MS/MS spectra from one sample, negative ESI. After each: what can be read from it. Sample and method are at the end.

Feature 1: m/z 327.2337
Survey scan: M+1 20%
327.2339 <100%> (C22H31O2- precursor), 303.8055 <10%>, 283.2430 <56%> (C21H31- loss of CO2), 229.1974 <9%> (C17H25- loss of C5H6O2), 208.9780 <14%>, 189.9275 <9%>, 149.1402 <9%>, 102.9493 <18%>, 78.0076 <9%>, 61.8995 <8%>
59.0140 <24%> (C2H3O2-)
Annotation: C22H31O2-; most likely C22H32O2 as [M-H]-. No structure assigned. A better scan would help confirm this. RT = 11.2 min Energy setting: 40.

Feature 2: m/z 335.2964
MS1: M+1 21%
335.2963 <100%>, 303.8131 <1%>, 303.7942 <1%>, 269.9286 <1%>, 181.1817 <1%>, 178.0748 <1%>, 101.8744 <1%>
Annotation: Tentative composition C22H39O2-. RT = 11.2 min Energy setting: 40.

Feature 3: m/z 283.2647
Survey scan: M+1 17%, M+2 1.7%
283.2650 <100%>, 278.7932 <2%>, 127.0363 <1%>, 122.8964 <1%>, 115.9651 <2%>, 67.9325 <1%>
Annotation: Tentative composition C18H35O2-. RT = 11.2 min Energy setting: 40.

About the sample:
Source: Homo sapiens
Instrument: Thermo Q Exactive HF-X Orbitrap
Sample: material: monocytes (cultured cells); treatment: untreated control; method: reversed phase C18, negative mode; sample source: Cultured cells; chromatography: Reversed phase; ACQUITY UPLC BEH C18 (100 x 2.1mm,1.7um)
Study: Lactate activates trained immunity by fueling the tricarboxylic acid cycle and regulating histone lactylation
